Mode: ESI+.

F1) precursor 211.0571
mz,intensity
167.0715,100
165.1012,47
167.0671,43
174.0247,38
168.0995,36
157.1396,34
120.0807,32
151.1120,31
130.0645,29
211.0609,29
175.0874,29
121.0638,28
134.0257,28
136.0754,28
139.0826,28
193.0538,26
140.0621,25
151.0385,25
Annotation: Neutral losses: CO2 to 167.0671. Observed at 2.1 min. Energy setting: 15.

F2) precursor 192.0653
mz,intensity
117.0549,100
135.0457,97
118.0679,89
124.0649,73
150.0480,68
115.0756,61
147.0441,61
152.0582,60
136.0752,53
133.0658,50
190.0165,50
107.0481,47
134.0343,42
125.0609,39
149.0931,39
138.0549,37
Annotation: Best ion formula, uncertain: C10H10NO3+. A better scan would help confirm this. Some main peaks are unassigned, so the spectrum may be mixed. Observed at 2.2 min. Energy setting: 15.

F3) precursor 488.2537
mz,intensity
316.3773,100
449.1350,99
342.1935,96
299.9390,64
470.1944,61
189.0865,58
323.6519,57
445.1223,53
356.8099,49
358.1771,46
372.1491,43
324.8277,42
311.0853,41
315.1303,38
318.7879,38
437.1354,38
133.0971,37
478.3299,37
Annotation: Neutral losses: C6H10O4 to 342.1935. The spectrum may be mixed. Observed at 4.0 min. Energy setting: 15.

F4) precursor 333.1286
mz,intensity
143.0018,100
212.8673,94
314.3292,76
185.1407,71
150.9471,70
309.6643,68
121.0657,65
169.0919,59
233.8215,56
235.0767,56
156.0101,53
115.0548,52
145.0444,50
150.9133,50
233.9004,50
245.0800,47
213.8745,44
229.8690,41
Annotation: Ion formula C16H22NaO6+; adduct and structure open. Another ion of the same compound would help confirm this. Some main peaks are unassigned, so the spectrum may be mixed. Observed at 4.8 min. Energy setting: 15.

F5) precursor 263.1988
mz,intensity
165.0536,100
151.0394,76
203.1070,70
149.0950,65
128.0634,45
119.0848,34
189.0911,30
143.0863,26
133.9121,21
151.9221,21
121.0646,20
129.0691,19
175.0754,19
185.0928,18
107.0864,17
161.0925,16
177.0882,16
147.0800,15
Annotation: No confident match or formula. Observed at 5.8 min. Energy setting: 15.

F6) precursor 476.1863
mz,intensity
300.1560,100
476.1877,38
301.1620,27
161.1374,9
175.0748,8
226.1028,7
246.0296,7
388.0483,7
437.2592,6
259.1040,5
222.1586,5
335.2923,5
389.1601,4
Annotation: Ion C22H31NNaO9+, likely [M+Na]+ of C22H31NO9; structure open. Another ion of the same compound would help confirm this. Observed at 5.8 min. Energy setting: 15.
Annotated peaks: 175.0748 = C11H11O2+; 259.1040 = C8H19O9+; 300.1560 = C16H23NNaO3+; 476.1877 = C22H31NNaO9+ precursor

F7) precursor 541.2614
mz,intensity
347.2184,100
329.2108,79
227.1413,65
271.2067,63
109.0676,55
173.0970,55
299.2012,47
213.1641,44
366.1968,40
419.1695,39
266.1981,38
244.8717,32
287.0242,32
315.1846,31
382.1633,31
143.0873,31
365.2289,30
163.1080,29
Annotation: Best ion formula, uncertain: C27H41O11+. Another ion of the same compound would help confirm this. Observed at 6.3 min. Energy setting: 15.

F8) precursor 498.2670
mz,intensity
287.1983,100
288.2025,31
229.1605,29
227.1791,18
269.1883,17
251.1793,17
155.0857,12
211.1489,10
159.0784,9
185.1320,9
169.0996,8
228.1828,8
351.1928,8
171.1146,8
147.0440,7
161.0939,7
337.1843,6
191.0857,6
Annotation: Best ion formula, uncertain: C25H40NO9+. The call may need more than this one scan. Observed at 6.5 min. Energy setting: 15.
Structure candidates for C25H36O9 [M+NH4]+, most likely first: 11-Oxo-androsterone glucuronide, CC12CC(=O)C3C(CCC4CC(OC5OC(C(=O)O)C(O)C(O)C5O)CCC43C)C1CCC2=O (17%); none of these (83%)
Annotated peaks: 147.0440 = C9H7O2+; 155.0857 = C12H11+; 185.1320 = C14H17+; 191.0857 = C15H11+; 211.1489 = C16H19+; 227.1791 = C17H23+; 229.1605 = C16H21O+; 251.1793 = C19H23+; 269.1883 = C19H25O+; 287.1983 = C19H27O2+; 337.1843 = C15H29O8+; 351.1928 = C23H27O3+

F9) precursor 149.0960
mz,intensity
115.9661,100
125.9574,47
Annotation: Ion formula C10H13O+; adduct and structure open. May be an in-source fragment. Some main peaks are unassigned, so the spectrum may be mixed. Observed at 6.8 min. Energy setting: 15.

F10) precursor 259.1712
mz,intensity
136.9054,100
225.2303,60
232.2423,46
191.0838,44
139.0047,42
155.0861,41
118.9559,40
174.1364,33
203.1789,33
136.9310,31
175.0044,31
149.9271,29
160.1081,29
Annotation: Best ion formula, uncertain: C17H23O2+. A better scan would help confirm this. Some main peaks are unassigned, so the spectrum may be mixed. Observed at 7.1 min. Energy setting: 15.

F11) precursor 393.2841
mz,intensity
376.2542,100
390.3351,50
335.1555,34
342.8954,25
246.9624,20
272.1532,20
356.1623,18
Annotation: Best ion formula, uncertain: C21H37N4O3+. Another ion of the same compound would help confirm this. Some main peaks are unassigned, so the spectrum may be mixed. Observed at 7.7 min. Energy setting: 15.

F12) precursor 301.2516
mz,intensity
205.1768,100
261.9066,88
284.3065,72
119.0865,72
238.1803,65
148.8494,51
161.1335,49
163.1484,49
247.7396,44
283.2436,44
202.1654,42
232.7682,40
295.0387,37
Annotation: Best ion formula, uncertain: C21H33O+. The call may need more than this one scan. Some main peaks are unassigned, so the spectrum may be mixed. Observed at 7.8 min. Energy setting: 15.

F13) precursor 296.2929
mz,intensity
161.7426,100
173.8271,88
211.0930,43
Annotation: Ion formula C19H38NO+; adduct and structure open. May be an in-source fragment. Some main peaks are unassigned, so the spectrum may be mixed. Observed at 8.5 min. Energy setting: 15.

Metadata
Instrument: Waters SYNAPT G2-S
